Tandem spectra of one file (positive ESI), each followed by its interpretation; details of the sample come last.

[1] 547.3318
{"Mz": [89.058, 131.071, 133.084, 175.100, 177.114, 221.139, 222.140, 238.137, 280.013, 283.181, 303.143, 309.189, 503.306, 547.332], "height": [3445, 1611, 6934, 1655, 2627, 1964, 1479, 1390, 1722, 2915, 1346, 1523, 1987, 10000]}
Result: The ion is C24H51O13+. A better scan would help confirm this. Much of the strong signal is not assigned to this ion. It comes off at 177 s.

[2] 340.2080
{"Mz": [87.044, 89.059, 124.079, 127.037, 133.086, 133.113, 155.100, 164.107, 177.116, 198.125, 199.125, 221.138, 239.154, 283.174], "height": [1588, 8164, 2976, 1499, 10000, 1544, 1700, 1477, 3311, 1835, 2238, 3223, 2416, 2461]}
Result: Small ions: 89.059 C4H9O2+, 87.044 C4H7O2+. Possible markers: 89.059 (polyethylene glycol unit). Formula: undetermined. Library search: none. It comes off at 189 s.

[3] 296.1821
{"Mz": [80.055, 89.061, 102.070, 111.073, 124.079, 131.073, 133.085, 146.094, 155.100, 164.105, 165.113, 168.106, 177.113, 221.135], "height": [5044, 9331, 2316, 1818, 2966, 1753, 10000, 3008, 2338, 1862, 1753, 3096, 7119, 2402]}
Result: Small ions: 89.061 C4H9O2+. Possible markers: 89.061 (polyethylene glycol unit). Formula: undetermined. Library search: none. It comes off at 180 s.

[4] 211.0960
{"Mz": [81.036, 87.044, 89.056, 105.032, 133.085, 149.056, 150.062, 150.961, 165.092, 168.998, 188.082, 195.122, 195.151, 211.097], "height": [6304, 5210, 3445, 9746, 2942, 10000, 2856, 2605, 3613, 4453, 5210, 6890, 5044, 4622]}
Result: The ion is C11H15O4+. A better scan would help confirm this. Much of the strong signal is not assigned to this ion. It comes off at 205 s.

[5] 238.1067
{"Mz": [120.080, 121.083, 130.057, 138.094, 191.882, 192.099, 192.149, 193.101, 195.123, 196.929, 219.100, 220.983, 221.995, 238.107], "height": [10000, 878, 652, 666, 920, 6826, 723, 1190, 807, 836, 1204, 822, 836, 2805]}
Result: Likely N-lactoyl-phenylalanine, CC(O)C(=O)NC(Cc1ccccc1)C(=O)O or a close isomer (C12H15NO4, [M+H]+). It comes off at 173 s.
Ranked candidates for C12H15NO4 [M+H]+: 0.43 N-lactoyl-phenylalanine, CC(O)C(=O)NC(Cc1ccccc1)C(=O)O; 0.06 2-[(2-methoxyacetyl)amino]-3-phenylpropanoic acid, COCC(=O)NC(Cc1ccccc1)C(=O)O; 0.51 not listed

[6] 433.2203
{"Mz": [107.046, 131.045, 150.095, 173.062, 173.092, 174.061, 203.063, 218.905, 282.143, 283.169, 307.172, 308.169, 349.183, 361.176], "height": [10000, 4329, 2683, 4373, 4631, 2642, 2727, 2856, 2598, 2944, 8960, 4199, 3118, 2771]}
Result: Ion formula probably C24H33O7+. A better scan would help confirm this. Much of the strong signal is not assigned to this ion. It comes off at 222 s.

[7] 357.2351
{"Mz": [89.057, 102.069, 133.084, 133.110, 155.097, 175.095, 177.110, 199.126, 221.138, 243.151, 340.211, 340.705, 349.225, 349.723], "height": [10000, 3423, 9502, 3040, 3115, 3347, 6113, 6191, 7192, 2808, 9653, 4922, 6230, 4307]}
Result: Formula: undetermined. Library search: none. It comes off at 190 s.

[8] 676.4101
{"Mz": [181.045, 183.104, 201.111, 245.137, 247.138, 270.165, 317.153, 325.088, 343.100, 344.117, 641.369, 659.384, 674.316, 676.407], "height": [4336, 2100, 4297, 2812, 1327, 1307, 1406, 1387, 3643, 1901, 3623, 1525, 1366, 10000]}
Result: Losses from the precursor: NH3 to 659.384, H2O + NH3 to 641.369. Formula: undetermined. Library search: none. It comes off at 229 s.

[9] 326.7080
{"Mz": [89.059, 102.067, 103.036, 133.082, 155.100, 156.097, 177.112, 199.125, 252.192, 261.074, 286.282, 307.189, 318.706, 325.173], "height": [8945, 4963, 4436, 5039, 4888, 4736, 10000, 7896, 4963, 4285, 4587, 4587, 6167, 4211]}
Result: Small ions: 89.059 C4H9O2+. Possible markers: 89.059 (polyethylene glycol unit). Formula: undetermined. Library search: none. It comes off at 186 s.

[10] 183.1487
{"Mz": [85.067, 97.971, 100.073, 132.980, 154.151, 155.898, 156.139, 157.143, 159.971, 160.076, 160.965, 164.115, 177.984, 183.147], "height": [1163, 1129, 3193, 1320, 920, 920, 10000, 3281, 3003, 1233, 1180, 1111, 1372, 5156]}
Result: The ion is C10H19N2O+. A better scan would help confirm this. Much of the strong signal is not assigned to this ion. It comes off at 205 s.

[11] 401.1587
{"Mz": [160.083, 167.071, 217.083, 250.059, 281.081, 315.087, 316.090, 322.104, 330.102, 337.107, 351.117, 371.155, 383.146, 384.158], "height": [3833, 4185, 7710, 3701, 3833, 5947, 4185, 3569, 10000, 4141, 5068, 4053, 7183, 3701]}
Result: Losses from the precursor: H2O to 383.146. Ion formula probably C22H25O7+. A better scan would help confirm this. Much of the strong signal is not assigned to this ion. It comes off at 189 s.

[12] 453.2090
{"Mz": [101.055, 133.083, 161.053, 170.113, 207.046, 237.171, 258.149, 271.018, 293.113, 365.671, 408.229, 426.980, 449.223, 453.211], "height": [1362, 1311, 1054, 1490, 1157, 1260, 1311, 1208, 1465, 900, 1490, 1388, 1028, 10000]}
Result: Ion formula probably C18H38KO10+. Another ion of the same compound would help confirm this. Much of the strong signal is not assigned to this ion. It comes off at 157 s.

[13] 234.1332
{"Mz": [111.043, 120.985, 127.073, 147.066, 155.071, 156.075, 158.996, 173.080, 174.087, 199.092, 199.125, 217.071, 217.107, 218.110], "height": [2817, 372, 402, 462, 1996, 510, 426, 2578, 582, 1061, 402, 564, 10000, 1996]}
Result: Losses from the precursor: NH3 to 217.107. Assigned ions: 217.107 C10H17O5+, 173.080 C8H13O4+, 155.071 C8H11O3+, 111.043 C6H7O2+. Likely Lactone G (AA-DEG), O=C1CCCCC(=O)OCCOCCO1 (C10H16O5, [M+NH4]+). It comes off at 169 s.
Ranked candidates for C10H16O5 [M+NH4]+: 0.80 Lactone G (AA-DEG), O=C1CCCCC(=O)OCCOCCO1; 0.20 not listed

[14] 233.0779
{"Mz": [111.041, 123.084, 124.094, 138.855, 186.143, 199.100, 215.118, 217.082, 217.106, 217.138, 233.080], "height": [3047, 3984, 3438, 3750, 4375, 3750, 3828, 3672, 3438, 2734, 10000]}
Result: Ion formula probably C11H14NaO4+. Another ion of the same compound would help confirm this. Much of the strong signal is not assigned to this ion. It comes off at 211 s.

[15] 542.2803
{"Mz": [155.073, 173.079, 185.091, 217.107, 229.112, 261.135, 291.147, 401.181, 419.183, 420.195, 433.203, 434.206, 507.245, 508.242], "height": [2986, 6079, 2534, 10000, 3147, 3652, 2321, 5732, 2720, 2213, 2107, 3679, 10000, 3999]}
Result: Losses from the precursor: H2O + NH3 to 507.245. The ion is C23H44NO13+. A better scan would help confirm this. It comes off at 206 s.

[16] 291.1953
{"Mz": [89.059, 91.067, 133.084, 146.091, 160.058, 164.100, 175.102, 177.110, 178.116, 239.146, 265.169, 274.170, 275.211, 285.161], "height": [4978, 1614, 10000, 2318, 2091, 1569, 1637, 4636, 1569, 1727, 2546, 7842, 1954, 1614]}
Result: Ion formula probably C18H27O3+. Much of the strong signal is not assigned to this ion. It comes off at 176 s.

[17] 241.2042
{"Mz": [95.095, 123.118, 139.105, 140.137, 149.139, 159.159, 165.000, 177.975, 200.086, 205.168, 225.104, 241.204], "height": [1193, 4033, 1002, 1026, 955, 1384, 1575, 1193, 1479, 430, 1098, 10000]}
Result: Formula: undetermined. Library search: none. It comes off at 217 s.

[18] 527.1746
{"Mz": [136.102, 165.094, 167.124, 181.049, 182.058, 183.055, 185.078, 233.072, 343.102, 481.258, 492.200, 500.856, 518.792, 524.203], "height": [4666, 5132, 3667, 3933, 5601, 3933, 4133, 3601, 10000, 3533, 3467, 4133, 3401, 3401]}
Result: The ion is C24H31O13+. A better scan would help confirm this. Much of the strong signal is not assigned to this ion. It comes off at 203 s.

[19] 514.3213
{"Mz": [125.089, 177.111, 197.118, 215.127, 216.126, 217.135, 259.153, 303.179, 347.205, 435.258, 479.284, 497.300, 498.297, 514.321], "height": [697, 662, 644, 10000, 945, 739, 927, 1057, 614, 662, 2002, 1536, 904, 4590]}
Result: Losses from the precursor: H2O + NH3 to 479.284. Peaks explained: 497.300 C23H45O11+, 479.284 C23H43O10+, 215.127 C11H19O4+. C23H48NO11+; most likely C23H44O11 as [M+NH4]+. No structure assigned. It comes off at 233 s.
Ranked candidates for C23H44O11 [M+NH4]+: 0.20 O=C(O)CCCCCCCC(=O)OCCOCCOCCOCCOCCOCCOCCO (in silico); 0.80 not listed

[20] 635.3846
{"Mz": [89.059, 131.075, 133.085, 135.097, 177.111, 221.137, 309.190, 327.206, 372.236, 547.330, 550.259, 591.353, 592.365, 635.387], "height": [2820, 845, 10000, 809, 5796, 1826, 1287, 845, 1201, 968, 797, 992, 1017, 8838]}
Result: Fragment formulas: 177.111 C8H17O4+, 133.085 C6H13O3+, 89.059 C4H9O2+. [M+H]+ of C28H58O15; best candidate, uncertain: HO-PEG14-OH, OCCOCCOCCOCCOCCOCCOCCOCCOCCOCCOCCOCCOCCOCCO. It comes off at 184 s.
Ranked candidates for C28H58O15 [M+H]+: 0.62 HO-PEG14-OH, OCCOCCOCCOCCOCCOCCOCCOCCOCCOCCOCCOCCOCCOCCO; 0.38 not listed

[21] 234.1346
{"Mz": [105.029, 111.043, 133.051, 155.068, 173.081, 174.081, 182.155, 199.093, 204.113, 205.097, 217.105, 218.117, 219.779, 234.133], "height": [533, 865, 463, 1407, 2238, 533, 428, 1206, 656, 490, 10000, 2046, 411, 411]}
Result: Likely Lactone G (AA-DEG), O=C1CCCCC(=O)OCCOCCO1 (C10H16O5, [M+NH4]+). A better scan would help confirm this. It comes off at 168 s.
Ranked candidates for C10H16O5 [M+NH4]+: 0.80 Lactone G (AA-DEG), O=C1CCCCC(=O)OCCOCCO1; 0.20 not listed

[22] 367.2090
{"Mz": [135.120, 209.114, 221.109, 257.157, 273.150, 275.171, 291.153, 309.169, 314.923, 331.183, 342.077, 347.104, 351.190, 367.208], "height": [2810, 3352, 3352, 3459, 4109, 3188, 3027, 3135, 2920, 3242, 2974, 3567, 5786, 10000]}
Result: Peaks explained: 309.169 C13H21N6O3+, 275.171 C11H23N4O4+, 209.114 C8H13N6O+. C16H27N6O4+; most likely C16H26N6O4 as [M+H]+. No structure assigned. It comes off at 211 s.

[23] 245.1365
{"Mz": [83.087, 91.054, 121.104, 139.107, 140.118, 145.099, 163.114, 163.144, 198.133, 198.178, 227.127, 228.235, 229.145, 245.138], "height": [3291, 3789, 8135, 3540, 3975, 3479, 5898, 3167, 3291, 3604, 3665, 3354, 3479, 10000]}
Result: Losses from the precursor: H2O to 227.127. Ion formula probably C12H21O5+. A better scan would help confirm this. Much of the strong signal is not assigned to this ion. It comes off at 198 s.

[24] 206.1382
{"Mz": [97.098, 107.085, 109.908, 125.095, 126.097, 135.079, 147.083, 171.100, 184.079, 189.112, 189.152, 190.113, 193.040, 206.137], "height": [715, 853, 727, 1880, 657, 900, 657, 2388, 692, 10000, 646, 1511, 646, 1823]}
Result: Losses from the precursor: NH3 to 189.112, H2O + NH3 to 171.100. Likely Azelaic acid, O=C(O)CCCCCCCC(=O)O (C9H16O4, [M+NH4]+). Likely class: Fatty Acyls. A better scan would help confirm this. It comes off at 192 s.
Ranked candidates for C9H16O4 [M+NH4]+: 0.80 Azelaic acid, O=C(O)CCCCCCCC(=O)O; 0.20 not listed

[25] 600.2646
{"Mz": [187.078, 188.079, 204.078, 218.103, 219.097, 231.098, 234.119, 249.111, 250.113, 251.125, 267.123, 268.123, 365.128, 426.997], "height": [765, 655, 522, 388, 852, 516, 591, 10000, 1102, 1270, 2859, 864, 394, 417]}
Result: Likely Lyoniresinol 9'-glucoside, COc1cc(C2c3c(cc(OC)c(O)c3OC)CC(CO)C2COC2OC(CO)C(O)C(O)C2O)cc(OC)c1O or a close isomer (C28H38O13, [M+NH4]+). A better scan would help confirm this. It comes off at 166 s.
Ranked candidates for C28H38O13 [M+NH4]+: 0.40 Lyoniresinol 9'-glucoside, COc1cc(C2c3c(cc(OC)c(O)c3OC)CC(CO)C2COC2OC(CO)C(O)C(O)C2O)cc(OC)c1O; 0.15 Lyoniresinol 9-glucoside, COc1cc(C2c3c(cc(OC)c(O)c3OC)CC(COC3OC(CO)C(O)C(O)C3O)C2CO)cc(OC)c1O; 0.45 not listed

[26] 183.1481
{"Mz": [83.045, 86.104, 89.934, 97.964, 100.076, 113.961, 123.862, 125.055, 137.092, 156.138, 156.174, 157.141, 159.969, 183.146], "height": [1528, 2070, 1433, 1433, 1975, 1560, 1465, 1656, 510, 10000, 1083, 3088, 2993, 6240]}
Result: Losses from the precursor: HCN to 156.138. Formula: undetermined. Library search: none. It comes off at 201 s.

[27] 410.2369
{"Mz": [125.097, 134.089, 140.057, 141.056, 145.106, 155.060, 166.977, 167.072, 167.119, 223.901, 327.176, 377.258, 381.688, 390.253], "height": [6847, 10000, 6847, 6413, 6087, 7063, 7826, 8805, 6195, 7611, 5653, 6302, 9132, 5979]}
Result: Small ions: 167.119 C9H15N2O+, 125.097 C8H13O+. Formula: undetermined. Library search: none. It comes off at 213 s.

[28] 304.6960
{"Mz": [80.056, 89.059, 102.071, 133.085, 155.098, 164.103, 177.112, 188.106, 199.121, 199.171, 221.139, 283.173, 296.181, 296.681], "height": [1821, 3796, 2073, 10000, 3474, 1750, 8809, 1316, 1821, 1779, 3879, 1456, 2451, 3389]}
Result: Small ions: 89.059 C4H9O2+. Possible markers: 89.059 (polyethylene glycol unit). Formula: undetermined. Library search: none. It comes off at 180 s.

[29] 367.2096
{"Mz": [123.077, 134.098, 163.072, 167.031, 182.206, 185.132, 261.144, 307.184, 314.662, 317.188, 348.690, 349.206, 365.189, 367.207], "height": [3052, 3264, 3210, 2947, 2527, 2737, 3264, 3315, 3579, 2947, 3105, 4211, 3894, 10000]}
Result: Ion formula probably C16H27N6O4+. A better scan would help confirm this. Much of the strong signal is not assigned to this ion. It comes off at 210 s.

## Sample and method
Organism or sample type: Homo sapiens
MS platform: maXis
Clinical group: healthy
Time: week 1.5
Material: skin swab, Face
Method: C18 positive ESI, maXis Q-TOF
Treatment: no beauty products
Title: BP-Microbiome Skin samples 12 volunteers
